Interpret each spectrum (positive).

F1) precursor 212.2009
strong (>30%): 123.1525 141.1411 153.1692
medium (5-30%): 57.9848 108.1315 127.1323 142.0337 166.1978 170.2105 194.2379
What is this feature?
Tentative composition C13H26NO+. A better scan would help confirm this. Some main peaks are unassigned, so the spectrum may be mixed. Retention 1649 s.

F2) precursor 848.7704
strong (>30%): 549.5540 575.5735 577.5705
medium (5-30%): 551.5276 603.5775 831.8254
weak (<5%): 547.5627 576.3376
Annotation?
Tentative composition C53H102NO6+. A better scan would help confirm this. Some main peaks are unassigned, so the spectrum may be mixed. Retention 1653 s.

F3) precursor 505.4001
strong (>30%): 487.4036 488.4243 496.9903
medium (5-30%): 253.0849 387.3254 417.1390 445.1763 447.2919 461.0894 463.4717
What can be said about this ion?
Tentative composition C30H53N2O4+. A better scan would help confirm this. Some main peaks are unassigned, so the spectrum may be mixed. Retention 1657 s.

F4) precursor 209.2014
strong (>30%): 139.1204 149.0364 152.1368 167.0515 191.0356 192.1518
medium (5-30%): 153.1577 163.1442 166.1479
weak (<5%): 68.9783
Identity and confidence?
Tentative composition C13H25N2+. A better scan would help confirm this. Retention 1659 s.

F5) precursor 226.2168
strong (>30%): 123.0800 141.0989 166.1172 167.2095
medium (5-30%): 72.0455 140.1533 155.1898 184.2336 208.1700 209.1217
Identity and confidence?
Tentative composition C14H28NO+. A better scan would help confirm this. Some main peaks are unassigned, so the spectrum may be mixed. Retention 1660 s.

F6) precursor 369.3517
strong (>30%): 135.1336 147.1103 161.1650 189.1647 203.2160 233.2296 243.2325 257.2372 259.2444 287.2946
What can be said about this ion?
Tentative composition C27H45+. A better scan would help confirm this. Some main peaks are unassigned, so the spectrum may be mixed. Retention 1662 s.

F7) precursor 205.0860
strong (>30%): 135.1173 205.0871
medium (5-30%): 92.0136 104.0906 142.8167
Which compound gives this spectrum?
Tentative composition C12H13O3+. A better scan would help confirm this. Retention 1663 s.

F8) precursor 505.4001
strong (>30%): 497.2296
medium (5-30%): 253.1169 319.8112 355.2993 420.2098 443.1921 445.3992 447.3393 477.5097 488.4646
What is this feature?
Tentative composition C30H53N2O4+. A better scan would help confirm this. Retention 1665 s.

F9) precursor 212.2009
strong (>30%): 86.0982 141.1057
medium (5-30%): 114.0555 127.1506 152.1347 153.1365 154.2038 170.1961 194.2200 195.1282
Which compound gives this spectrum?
Tentative composition C13H26NO+. A better scan would help confirm this. Some main peaks are unassigned, so the spectrum may be mixed. Retention 1666 s.

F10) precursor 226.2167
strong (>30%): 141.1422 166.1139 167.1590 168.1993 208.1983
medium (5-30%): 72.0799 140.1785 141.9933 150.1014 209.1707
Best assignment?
Tentative composition C14H28NO+. A better scan would help confirm this. Some main peaks are unassigned, so the spectrum may be mixed. Retention 1669 s.

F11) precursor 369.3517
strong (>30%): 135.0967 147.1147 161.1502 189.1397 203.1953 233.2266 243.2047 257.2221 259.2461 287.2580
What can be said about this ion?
Tentative composition C27H45+. A better scan would help confirm this. Some main peaks are unassigned, so the spectrum may be mixed. Retention 1671 s.

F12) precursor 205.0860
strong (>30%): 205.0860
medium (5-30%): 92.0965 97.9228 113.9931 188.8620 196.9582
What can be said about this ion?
Tentative composition C12H13O3+. Retention 1671 s.

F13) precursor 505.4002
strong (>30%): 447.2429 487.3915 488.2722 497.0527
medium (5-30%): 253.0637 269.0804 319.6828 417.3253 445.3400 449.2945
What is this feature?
Tentative composition C30H53N2O4+. A better scan would help confirm this. Retention 1674 s.

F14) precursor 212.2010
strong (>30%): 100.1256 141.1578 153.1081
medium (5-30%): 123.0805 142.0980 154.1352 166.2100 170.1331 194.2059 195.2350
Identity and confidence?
Tentative composition C13H26NO+. Some main peaks are unassigned, so the spectrum may be mixed. Retention 1676 s.

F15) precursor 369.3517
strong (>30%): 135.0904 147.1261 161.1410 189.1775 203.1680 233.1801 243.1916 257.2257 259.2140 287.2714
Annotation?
Tentative composition C27H45+. A better scan would help confirm this. Some main peaks are unassigned, so the spectrum may be mixed. Retention 1681 s.

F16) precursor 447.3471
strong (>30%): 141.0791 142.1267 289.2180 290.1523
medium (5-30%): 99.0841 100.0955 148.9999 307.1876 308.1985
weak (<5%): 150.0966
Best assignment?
Tentative composition C28H47O4+. Retention 1682 s.

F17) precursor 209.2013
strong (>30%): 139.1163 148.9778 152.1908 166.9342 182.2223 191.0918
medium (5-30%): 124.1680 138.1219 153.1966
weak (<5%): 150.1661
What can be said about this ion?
The ion is C13H25N2+. A better scan would help confirm this. Some main peaks are unassigned, so the spectrum may be mixed. Retention 1684 s.

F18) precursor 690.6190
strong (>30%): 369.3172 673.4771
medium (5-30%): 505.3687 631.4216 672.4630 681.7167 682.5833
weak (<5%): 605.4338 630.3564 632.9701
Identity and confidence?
Tentative composition C47H80NO2+. Retention 1687 s.

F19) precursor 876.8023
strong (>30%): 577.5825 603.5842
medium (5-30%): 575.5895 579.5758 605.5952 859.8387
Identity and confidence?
The ion is C55H106NO6+. A better scan would help confirm this. Retention 1688 s.

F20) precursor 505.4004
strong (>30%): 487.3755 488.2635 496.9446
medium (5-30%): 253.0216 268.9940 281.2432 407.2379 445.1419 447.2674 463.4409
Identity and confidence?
Tentative composition C30H53N2O4+. A better scan would help confirm this. Retention 1694 s.

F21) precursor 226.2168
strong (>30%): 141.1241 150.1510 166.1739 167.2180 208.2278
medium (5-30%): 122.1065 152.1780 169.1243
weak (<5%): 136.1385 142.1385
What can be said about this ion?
Tentative composition C14H28NO+. A better scan would help confirm this. Some main peaks are unassigned, so the spectrum may be mixed. Retention 1695 s.

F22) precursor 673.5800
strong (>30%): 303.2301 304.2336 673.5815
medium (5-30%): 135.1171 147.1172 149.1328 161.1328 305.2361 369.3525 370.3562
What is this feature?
Tentative composition C45H76NaO2+. The selected precursor is its M+2 isotope peak. Retention 1700 s.

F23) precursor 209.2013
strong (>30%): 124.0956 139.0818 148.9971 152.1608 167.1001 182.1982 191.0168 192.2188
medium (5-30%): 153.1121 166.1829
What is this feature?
The ion is C13H25N2+. A better scan would help confirm this. Some main peaks are unassigned, so the spectrum may be mixed. Retention 1703 s.

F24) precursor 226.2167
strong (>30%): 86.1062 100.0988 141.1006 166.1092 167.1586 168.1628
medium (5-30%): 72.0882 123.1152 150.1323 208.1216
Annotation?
Tentative composition C14H28NO+. A better scan would help confirm this. Some main peaks are unassigned, so the spectrum may be mixed. Retention 1703 s.

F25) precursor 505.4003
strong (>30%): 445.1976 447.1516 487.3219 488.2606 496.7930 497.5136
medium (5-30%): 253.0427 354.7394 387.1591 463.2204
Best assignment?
Tentative composition C30H53N2O4+. A better scan would help confirm this. Some main peaks are unassigned, so the spectrum may be mixed. Retention 1704 s.

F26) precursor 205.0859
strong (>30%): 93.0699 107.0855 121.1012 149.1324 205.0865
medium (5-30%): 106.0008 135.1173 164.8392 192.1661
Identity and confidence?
The ion is C12H13O3+. Retention 1704 s.

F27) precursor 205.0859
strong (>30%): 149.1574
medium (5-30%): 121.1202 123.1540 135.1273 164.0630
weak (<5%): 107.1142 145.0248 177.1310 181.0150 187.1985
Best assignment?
The ion is C12H13O3+. A better scan would help confirm this. Some main peaks are unassigned, so the spectrum may be mixed. Retention 1704 s.

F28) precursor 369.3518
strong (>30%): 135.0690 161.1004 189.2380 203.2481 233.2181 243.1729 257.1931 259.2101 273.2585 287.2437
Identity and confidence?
The ion is C27H45+. A better scan would help confirm this. Some main peaks are unassigned, so the spectrum may be mixed. Retention 1709 s.

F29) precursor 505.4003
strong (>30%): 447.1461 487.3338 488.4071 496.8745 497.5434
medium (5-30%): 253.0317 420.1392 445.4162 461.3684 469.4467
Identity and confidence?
Tentative composition C30H53N2O4+. A better scan would help confirm this. Some main peaks are unassigned, so the spectrum may be mixed. Retention 1713 s.

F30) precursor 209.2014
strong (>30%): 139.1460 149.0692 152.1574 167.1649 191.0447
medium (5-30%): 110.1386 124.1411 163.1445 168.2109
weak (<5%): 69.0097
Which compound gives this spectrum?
The ion is C13H25N2+. A better scan would help confirm this. Retention 1713 s.

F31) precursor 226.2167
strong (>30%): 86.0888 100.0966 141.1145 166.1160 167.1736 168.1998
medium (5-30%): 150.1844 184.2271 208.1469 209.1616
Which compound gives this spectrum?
Tentative composition C14H28NO+. A better scan would help confirm this. Some main peaks are unassigned, so the spectrum may be mixed. Retention 1714 s.

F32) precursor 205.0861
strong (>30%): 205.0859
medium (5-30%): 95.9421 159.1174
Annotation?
Tentative composition C12H13O3+. A better scan would help confirm this. Retention 1714 s.

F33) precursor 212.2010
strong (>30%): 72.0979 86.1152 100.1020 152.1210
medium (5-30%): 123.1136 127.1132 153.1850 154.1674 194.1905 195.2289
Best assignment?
Tentative composition C13H26NO+. Some main peaks are unassigned, so the spectrum may be mixed. Retention 1718 s.

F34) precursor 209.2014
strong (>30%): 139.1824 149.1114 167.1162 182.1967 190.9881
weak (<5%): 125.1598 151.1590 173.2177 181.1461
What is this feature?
Tentative composition C13H25N2+. A better scan would help confirm this. Retention 1726 s.

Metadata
Acquired on: LTQ Velos ETD
Method: LC-MS/MS lipidomics, positive mode
Run type: pooled QC
Dataset: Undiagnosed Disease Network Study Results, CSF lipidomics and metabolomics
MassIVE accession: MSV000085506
